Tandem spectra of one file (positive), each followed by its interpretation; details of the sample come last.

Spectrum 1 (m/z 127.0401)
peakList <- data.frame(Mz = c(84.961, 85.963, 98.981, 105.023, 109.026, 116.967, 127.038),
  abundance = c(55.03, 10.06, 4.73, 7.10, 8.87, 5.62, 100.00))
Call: Tentative composition C6H7O3+. This scan alone may not settle the call. RT = 37 s

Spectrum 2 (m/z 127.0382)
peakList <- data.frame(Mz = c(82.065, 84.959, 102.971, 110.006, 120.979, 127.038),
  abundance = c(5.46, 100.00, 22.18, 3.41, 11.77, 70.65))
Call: Likely inorganic or metal-containing ion. Confidence 0.80. RT = 38 s

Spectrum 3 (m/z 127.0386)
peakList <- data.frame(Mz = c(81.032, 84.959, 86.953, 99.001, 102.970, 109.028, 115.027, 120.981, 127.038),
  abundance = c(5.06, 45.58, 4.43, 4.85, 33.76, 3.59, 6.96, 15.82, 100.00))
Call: Tentative composition C6H7O3+. RT = 39 s

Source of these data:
Sample origin: Homo sapiens
MS platform: impact
Method: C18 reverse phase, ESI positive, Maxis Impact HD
Extract: ethanol-water (9:1)
Material: feces
Time: day 0
Clinical group: healthy
Study: Malawi Legume Study
